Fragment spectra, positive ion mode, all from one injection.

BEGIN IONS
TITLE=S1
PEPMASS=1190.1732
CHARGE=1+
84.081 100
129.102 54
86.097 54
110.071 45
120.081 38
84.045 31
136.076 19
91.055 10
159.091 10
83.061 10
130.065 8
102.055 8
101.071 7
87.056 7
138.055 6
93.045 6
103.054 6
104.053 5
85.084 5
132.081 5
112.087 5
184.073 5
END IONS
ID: Small ions: 159.091 C10H11N2+, 132.081 C9H10N+, 130.065 C9H8N+, 120.081 C8H10N+, 112.087 C5H10N3+, 110.071 C5H8N3+, 103.054 C8H7+, 102.055 C4H8NO2+, 101.071 C4H9N2O+, 93.045 C5H5N2+, 91.055 C7H7+, 87.056 C3H7N2O+, 86.097 C5H12N+, 84.081 C5H10N+, 84.045 C4H6NO+, 83.061 C4H7N2+. Commonly read as 120.081 (phenylalanine immonium), 110.071 (histidine immonium), 84.081 (lysine or pipecolate immonium), though other structures fit. Observed at 5.9 min.

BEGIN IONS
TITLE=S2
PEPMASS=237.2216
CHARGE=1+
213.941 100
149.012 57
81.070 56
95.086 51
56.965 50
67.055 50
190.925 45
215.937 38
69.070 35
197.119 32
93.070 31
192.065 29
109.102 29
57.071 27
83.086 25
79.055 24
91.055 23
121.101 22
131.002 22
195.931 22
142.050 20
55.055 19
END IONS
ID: Small ions: 121.101 C9H13+, 109.102 C8H13+, 95.086 C7H11+, 93.070 C7H9+, 83.086 C6H11+, 81.070 C6H9+, 79.055 C6H7+, 69.070 C5H9+, 67.055 C5H7+, 57.071 C4H9+, 55.055 C4H7+. Observed at 5.9 min.

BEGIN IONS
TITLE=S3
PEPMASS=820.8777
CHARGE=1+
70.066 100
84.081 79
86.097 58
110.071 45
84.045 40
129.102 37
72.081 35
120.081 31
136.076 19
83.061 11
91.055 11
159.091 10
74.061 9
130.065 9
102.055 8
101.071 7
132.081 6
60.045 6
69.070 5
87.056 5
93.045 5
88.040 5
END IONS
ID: Small ions: 159.091 C10H11N2+, 132.081 C9H10N+, 130.065 C9H8N+, 120.081 C8H10N+, 110.071 C5H8N3+, 102.055 C4H8NO2+, 101.071 C4H9N2O+, 93.045 C5H5N2+, 91.055 C7H7+, 87.056 C3H7N2O+, 86.097 C5H12N+, 84.081 C5H10N+, 84.045 C4H6NO+, 83.061 C4H7N2+, 74.061 C3H8NO+, 72.081 C4H10N+, 70.066 C4H8N+, 69.070 C5H9+, 60.045 C2H6NO+. Commonly read as 120.081 (phenylalanine immonium), 110.071 (histidine immonium), 84.081 (lysine or pipecolate immonium), though other structures fit. Observed at 5.9 min.

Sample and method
Source: Mus musculus
Acquired on: Q Exactive Plus
Study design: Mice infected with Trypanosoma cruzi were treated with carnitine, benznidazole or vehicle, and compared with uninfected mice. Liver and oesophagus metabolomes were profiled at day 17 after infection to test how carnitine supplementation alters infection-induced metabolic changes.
Run details: treatment: uninfected, no treatment; strain: C3H/HeJ; time: 17 days after infection; health: healthy; method: C8 column, positive mode, Q Exactive Plus; material: oesophagus
Dataset: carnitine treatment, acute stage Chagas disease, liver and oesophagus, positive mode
Tags: Chagas disease, treatment, carnitine, benznidazole, liver, oesophagus
Repository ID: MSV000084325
